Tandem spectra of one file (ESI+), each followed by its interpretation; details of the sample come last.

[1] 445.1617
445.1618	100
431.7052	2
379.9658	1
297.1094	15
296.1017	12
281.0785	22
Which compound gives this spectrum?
[M+Na]+ of C25H26O6; probably CC1Oc2c(c(O)c3c(c2C(CC(=O)O)c2ccccc2)OC(C)(C)C=C3)C(=O)C1C or a near isomer. Class: Benzopyrans. Confidence 0.72. Observed at 7.6 min.
Peak assignments: 281.0785 = C15H14NaO4+; 296.1017 = C16H17NaO4+•; 297.1094 = C16H18NaO4+; 445.1618 = precursor
Candidates for C25H26O6 [M+Na]+, with the chance of each: CC1Oc2c(c(O)c3c(c2C(CC(=O)O)c2ccccc2)OC(C)(C)C=C3)C(=O)C1C (24%); CC1Oc2c3c(c(C(CC(=O)O)c4ccccc4)c(O)c2C(=O)C1C)OC(C)(C)C=C3 (11%); not listed (65%)

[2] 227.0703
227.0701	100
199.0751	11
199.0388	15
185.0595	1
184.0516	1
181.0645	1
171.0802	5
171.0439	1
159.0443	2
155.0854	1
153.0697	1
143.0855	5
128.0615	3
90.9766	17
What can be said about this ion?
Ion formula C14H11O3+; adduct and structure open. Confidence 0.99. Observed at 6.4 min.
Peak assignments: 128.0615 = C10H8+•; 143.0855 = C11H11+ (loss of C3O3); 153.0697 = C12H9+ (loss of C2H2O3); 155.0854 = C12H11+ (loss of C2O3); 159.0443 = C10H7O2+ (loss of C4H4O); 171.0439 = C11H7O2+ (loss of C3H4O); 171.0802 = C12H11O+ (loss of C2O2); 181.0645 = C13H9O+ (loss of CH2O2); 185.0595 = C12H9O2+ (loss of C2H2O); 199.0388 = C12H7O3+ (loss of C2H4); 199.0751 = C13H11O2+ (loss of CO); 227.0701 = precursor
Candidates, with the chance of each: 8-(2-hydroxypropan-2-yl)furo[2,3-h]chromen-2-one, CC(C)(O)c1cc2c(ccc3ccc(=O)oc32)o1 as [M+H-H2O]+ (4%); 9-prop-2-enylfuro[3,2-g]chromen-7-one, C=CCc1c2occc2cc2ccc(=O)oc12 as [M+H]+ (4%); Oroselone, C=C(C)c1cc2c(ccc3ccc(=O)oc32)o1 as [M+H]+ (3%); not listed (89%)

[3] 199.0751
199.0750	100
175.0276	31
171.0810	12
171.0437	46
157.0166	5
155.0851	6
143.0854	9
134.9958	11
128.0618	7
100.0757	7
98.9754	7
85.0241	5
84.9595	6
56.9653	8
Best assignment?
Tentative composition C13H11O2+. Observed at 6.6 min.

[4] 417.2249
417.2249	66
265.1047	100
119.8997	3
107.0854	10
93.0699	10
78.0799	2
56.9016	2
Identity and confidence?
Low-mass fragments fit 107.0854 C8H11+, 93.0699 C7H9+. Candidate ion formulas, none certain: C22H34NaO6+, score 0.14. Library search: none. Observed at 6.0 min.

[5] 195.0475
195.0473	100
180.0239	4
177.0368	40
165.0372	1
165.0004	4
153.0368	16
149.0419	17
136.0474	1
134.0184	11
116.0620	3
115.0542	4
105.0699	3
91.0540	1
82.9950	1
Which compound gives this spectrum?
Ion C10H11O2S+, likely [M+H]+ of C10H10O2S; structure open. Confidence 0.81. Observed at 3.2 min.
Peak assignments: 105.0699 = C8H9+ (loss of C2H2O2S); 115.0542 = C9H7+ (loss of CH4O2S); 134.0184 = C8H6S+•; 149.0419 = C9H9S+ (loss of CH2O2); 153.0368 = C8H9OS+ (loss of C2H2O); 165.0004 = C8H5O2S+ (loss of C2H6); 177.0368 = C10H9OS+ (loss of H2O); 180.0239 = C9H8O2S+•; 195.0473 = precursor

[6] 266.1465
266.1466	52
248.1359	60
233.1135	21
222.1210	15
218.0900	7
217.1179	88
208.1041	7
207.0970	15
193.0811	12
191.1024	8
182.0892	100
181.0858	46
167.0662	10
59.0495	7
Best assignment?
Ion formula C15H21O4+; adduct and structure open. The selected precursor is its M+1 isotope peak. Observed at 6.2 min.

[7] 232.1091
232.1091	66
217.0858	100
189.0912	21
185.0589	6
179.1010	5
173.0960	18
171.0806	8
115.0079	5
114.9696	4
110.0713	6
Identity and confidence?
Reads as calcium adduct ion (CaC8H20N2O3+). Confidence 0.70. Observed at 6.2 min.

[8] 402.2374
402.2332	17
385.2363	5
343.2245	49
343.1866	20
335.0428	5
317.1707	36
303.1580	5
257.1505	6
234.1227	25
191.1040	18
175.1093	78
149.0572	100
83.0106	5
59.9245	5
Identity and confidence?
Candidate ion formulas, none certain: C18H38NNaO5P+, score 0.23. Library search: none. Observed at 2.9 min.

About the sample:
Acquired on: Q Exactive
Preparation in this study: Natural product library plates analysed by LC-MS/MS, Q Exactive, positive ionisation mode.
Run details: material: natural product library plate; method: Q Exactive, positive mode
Project: NIH NPAC ACONN Natural Products - Q-Exactive - Positive
Tags: Natural Products
Accession: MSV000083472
